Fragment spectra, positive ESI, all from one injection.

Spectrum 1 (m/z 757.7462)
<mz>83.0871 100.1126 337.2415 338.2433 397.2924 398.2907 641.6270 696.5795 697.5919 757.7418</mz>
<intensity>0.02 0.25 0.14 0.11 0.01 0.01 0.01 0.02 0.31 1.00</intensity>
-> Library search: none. No confident formula. Fragments with one fitting formula: 100.1126 C6H14N+, 83.0871 C6H11+. RT = 9.2 min

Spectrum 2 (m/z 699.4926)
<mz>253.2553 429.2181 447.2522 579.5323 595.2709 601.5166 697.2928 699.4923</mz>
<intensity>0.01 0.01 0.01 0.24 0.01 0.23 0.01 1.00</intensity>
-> Ion C37H73NaO8P+, likely [M+Na]+ of C37H73O8P; structure open. Class: Glycerophospholipids. This scan alone may not settle the call. RT = 9.4 min.
Peaks: m/z 579.5323 C35H72NaO4+ loss of C2HO4P | m/z 601.5166 C37H70NaO4+ loss of H3PO4 | m/z 699.4923 C37H73NaO8P+ precursor

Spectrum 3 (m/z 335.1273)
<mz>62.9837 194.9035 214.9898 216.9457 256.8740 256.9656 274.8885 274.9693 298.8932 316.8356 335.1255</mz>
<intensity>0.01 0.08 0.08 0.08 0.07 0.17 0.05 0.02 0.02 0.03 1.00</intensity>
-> Ion formula probably C19H20NaO4+. This ion alone may not settle the call. RT = 9.5 min

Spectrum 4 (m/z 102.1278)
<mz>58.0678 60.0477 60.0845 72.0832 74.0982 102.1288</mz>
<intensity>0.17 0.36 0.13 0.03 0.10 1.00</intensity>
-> Ion C6H16N+, likely [M+H]+ of C6H15N; structure open. RT = 9.5 min

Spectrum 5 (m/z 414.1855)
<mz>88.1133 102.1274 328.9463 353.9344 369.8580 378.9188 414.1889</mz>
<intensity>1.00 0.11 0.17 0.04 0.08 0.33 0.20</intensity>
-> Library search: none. No confident formula. Fragments with one fitting formula: 102.1274 C6H16N+, 88.1133 C5H14N+. RT = 9.6 min

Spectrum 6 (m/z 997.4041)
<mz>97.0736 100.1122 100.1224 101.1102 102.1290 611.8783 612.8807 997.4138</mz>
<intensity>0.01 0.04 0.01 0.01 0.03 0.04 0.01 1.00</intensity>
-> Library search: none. No confident formula. Fragments with one fitting formula: 102.1290 C6H16N+, 100.1122 C6H14N+. RT = 10.5 min

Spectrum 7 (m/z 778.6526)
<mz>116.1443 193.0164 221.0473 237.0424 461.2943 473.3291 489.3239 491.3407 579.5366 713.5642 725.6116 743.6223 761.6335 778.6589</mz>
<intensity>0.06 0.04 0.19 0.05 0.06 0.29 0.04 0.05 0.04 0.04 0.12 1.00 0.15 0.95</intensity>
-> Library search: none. No confident formula. Neutral losses: NH3 to 761.6335, H2O + NH3 to 743.6223. Fragments with one fitting formula: 116.1443 C7H18N+. RT = 10.6 min

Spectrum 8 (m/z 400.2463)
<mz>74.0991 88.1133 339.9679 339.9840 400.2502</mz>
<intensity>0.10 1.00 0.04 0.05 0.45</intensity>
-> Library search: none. Formula candidates: C24H34NO4+ (50% of fragment height). Fragments with one fitting formula: 88.1133 C5H14N+. RT = 10.8 min

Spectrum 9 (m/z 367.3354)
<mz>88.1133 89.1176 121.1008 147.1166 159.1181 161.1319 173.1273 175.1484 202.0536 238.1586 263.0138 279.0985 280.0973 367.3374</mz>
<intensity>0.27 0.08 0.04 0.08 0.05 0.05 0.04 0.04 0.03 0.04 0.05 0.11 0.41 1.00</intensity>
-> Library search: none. No confident formula. Fragments with one fitting formula: 88.1133 C5H14N+. RT = 11.0 min

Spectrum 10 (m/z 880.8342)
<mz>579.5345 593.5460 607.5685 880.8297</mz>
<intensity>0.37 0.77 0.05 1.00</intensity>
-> Ion C55H110NO6+, likely [M+NH4]+ of C55H106O6; structure open. Class: Glycerolipids. This scan alone may not settle the call. RT = 11.0 min.
Peaks: m/z 579.5345 C37H71O4+ | m/z 593.5460 C38H73O4+ | m/z 607.5685 C39H75O4+ | m/z 880.8297 C55H110NO6+ precursor

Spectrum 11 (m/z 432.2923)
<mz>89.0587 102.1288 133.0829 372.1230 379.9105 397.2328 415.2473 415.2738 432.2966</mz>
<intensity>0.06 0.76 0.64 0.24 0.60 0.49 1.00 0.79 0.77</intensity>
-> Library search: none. No confident formula. Fragments with one fitting formula: 102.1288 C6H16N+, 89.0587 C4H9O2+. RT = 11.0 min

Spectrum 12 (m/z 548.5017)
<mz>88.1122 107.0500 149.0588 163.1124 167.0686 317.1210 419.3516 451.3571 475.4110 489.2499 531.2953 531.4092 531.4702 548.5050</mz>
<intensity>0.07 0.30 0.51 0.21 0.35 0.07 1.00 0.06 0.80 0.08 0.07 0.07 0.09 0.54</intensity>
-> Likely Irganox 1076, CCCCCCCCCCCCCCCCCCOC(=O)CCc1cc(C(C)(C)C)c(O)c(C(C)(C)C)c1 or a close isomer (C35H62O3, [M+NH4]+). Class: Fatty Acyls. RT = 11.0 min.
Candidates for C35H62O3 [M+NH4]+, with the chance of each: Irganox 1076, CCCCCCCCCCCCCCCCCCOC(=O)CCc1cc(C(C)(C)C)c(O)c(C(C)(C)C)c1: 0.38 | octadecyl 3-(2,3-ditert-butyl-4-hydroxyphenyl)propanoate, CCCCCCCCCCCCCCCCCCOC(=O)CCc1ccc(O)c(C(C)(C)C)c1C(C)(C)C: 0.03 | not listed: 0.59
Peaks: m/z 107.0500 C7H7O+ | m/z 149.0588 C9H9O2+ | m/z 163.1124 C11H15O+ | m/z 419.3516 C27H47O3+ loss of C8H19N | m/z 475.4110 C31H55O3+ loss of C4H11N | m/z 548.5050 C35H66NO3+ precursor

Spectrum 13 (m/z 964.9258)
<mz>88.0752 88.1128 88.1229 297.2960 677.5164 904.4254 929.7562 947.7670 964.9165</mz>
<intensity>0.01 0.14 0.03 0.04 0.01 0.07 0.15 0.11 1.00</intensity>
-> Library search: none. No confident formula. Fragments with one fitting formula: 88.1128 C5H14N+, 88.0752 C4H10NO+. RT = 11.1 min

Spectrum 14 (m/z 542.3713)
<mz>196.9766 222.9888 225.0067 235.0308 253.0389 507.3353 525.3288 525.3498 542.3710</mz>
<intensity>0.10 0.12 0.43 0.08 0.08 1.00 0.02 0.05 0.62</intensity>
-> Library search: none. Formula candidates: C26H58NO6P2+ (95% of fragment height). Neutral losses: H2O + NH3 to 507.3353. RT = 11.4 min

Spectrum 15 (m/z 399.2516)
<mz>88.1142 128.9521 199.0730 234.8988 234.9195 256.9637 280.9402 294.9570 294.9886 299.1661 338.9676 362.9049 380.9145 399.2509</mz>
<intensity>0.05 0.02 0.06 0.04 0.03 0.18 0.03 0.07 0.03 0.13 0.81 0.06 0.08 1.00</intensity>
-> Ion formula probably C18H40O7P+. RT = 11.8 min

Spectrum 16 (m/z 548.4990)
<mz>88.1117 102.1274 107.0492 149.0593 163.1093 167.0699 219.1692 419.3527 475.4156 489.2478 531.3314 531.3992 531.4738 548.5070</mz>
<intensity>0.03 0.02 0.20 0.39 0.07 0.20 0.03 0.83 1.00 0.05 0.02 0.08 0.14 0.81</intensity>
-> Likely Irganox 1076, CCCCCCCCCCCCCCCCCCOC(=O)CCc1cc(C(C)(C)C)c(O)c(C(C)(C)C)c1 or a close isomer (C35H62O3, [M+NH4]+). Class: Fatty Acyls. RT = 11.9 min.
Candidates for C35H62O3 [M+NH4]+, with the chance of each: Irganox 1076, CCCCCCCCCCCCCCCCCCOC(=O)CCc1cc(C(C)(C)C)c(O)c(C(C)(C)C)c1: 0.39 | octadecyl 3-(2,3-ditert-butyl-4-hydroxyphenyl)propanoate, CCCCCCCCCCCCCCCCCCOC(=O)CCc1ccc(O)c(C(C)(C)C)c1C(C)(C)C: 0.03 | not listed: 0.58
Peaks: m/z 107.0492 C7H7O+ | m/z 149.0593 C9H9O2+ | m/z 167.0699 C9H11O3+ | m/z 419.3527 C27H47O3+ loss of C8H19N | m/z 475.4156 C31H55O3+ loss of C4H11N | m/z 531.4738 C35H63O3+ loss of NH3 | m/z 548.5070 C35H66NO3+ precursor

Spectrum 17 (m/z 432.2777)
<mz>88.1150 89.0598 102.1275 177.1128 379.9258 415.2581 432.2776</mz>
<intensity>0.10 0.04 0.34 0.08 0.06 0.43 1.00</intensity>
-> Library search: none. No confident formula. Fragments with one fitting formula: 102.1275 C6H16N+, 89.0598 C4H9O2+. RT = 12.0 min

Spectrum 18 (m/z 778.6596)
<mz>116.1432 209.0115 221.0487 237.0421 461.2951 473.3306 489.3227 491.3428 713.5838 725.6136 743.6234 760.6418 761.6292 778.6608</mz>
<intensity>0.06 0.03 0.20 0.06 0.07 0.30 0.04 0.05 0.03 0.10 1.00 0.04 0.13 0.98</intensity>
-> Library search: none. No confident formula. Neutral losses: H2O + NH3 to 743.6234. Fragments with one fitting formula: 116.1432 C7H18N+. RT = 12.1 min

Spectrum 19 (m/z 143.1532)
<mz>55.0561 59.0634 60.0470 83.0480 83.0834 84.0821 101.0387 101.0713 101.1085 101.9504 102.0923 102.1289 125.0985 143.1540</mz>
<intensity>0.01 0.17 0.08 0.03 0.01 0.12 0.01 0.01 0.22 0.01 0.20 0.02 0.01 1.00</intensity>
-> Ion C8H19N2+, likely [M+H]+ of C8H18N2; structure open. RT = 12.4 min

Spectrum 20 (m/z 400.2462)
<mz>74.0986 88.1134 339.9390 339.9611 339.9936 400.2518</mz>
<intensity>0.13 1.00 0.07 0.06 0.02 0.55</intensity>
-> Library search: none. Formula candidates: C24H34NO4+ (47% of fragment height). Fragments with one fitting formula: 88.1134 C5H14N+. RT = 13.2 min

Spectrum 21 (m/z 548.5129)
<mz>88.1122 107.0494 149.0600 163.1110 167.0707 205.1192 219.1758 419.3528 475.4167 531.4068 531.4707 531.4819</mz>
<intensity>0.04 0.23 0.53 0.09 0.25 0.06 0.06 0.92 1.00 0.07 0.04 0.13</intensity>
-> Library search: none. Formula candidates: C34H66N3O2+ (92% of fragment height). RT = 13.6 min

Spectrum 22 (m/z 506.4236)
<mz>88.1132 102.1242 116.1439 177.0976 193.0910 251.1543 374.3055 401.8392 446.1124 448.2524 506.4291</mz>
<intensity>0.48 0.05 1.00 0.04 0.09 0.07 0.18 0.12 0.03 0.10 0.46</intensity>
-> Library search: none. Formula candidates: C31H56NO4+ (68% of fragment height); C28H60NO4S+ (68% of fragment height). Fragments with one fitting formula: 116.1439 C7H18N+, 88.1132 C5H14N+. RT = 13.6 min

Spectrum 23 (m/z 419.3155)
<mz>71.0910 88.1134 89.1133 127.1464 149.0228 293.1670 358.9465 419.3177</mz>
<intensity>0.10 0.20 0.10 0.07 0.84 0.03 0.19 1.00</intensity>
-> Ion C26H43O4+, likely [M+H]+ of C26H42O4; structure open. This scan alone may not settle the call. RT = 14.2 min.
Peaks: m/z 149.0228 C8H5O3+ | m/z 419.3177 C26H43O4+ precursor

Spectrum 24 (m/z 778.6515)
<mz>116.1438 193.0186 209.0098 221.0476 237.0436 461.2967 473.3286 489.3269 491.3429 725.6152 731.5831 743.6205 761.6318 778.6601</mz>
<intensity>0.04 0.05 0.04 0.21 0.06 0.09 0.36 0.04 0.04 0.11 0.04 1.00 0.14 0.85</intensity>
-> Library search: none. No confident formula. Neutral losses: NH3 to 761.6318, H2O + NH3 to 743.6205. RT = 14.5 min

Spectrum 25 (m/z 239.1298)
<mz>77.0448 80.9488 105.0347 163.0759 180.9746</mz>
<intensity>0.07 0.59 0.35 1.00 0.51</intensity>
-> Ion C13H19O4+, likely [M+H]+ of C13H18O4; structure open. This scan alone may not settle the call. RT = 15.2 min.
Peaks: m/z 105.0347 C7H5O+ loss of C6H14O3 | m/z 163.0759 C10H11O2+ loss of C3H8O2

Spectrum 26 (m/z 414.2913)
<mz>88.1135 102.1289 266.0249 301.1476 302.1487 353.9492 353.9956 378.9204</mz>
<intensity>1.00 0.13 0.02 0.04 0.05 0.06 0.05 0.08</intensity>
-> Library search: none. Formula candidates: C28H36N3+ (48% of fragment height). Fragments with one fitting formula: 102.1289 C6H16N+, 88.1135 C5H14N+. RT = 15.4 min

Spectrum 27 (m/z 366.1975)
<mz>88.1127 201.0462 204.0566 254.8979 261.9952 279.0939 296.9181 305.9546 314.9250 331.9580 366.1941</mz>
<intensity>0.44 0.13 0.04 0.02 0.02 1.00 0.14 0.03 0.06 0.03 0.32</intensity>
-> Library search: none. Formula candidates: C24H29ClN+ (64% of fragment height). Fragments with one fitting formula: 88.1127 C5H14N+. RT = 16.3 min

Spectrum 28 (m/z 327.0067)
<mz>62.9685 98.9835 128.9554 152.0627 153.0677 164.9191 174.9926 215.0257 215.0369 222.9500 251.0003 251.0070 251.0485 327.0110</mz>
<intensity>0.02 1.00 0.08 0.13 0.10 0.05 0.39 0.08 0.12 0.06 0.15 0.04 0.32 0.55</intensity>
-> Ion formula probably C9H19Cl3O4P+. RT = 17.8 min.
Candidates for C9H18Cl3O4P [M+H]+, with the chance of each: Tris(2-chloropropyl) phosphate, CC(Cl)COP(=O)(OCC(C)Cl)OCC(C)Cl: 0.37 | Tris(1-chloro-2-propyl)phosphate, CC(CCl)OP(=O)(OC(C)CCl)OC(C)CCl: 0.17 | bis(1-chloropropan-2-yl) 2-chloropropyl phosphate, CC(Cl)COP(=O)(OC(C)CCl)OC(C)CCl: 0.06 | 1-chloropropan-2-yl bis(2-chloropropyl) phosphate, CC(Cl)COP(=O)(OCC(C)Cl)OC(C)CCl: 0.04 | Tris(3-chloropropyl) phosphate, O=P(OCCCCl)(OCCCCl)OCCCCl: 0.04 | not listed: 0.32
Peaks: m/z 222.9500 C8H6Cl3O+ loss of CH13O3P | m/z 327.0110 C9H19Cl3O4P+ precursor

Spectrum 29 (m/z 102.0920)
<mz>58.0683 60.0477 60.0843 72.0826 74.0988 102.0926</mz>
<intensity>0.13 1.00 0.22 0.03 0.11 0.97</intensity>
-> Ion formula probably C5H12NO+. RT = 17.9 min

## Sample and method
Run details: material: lipid standards; method: positive ion mode; run type: standard
Title: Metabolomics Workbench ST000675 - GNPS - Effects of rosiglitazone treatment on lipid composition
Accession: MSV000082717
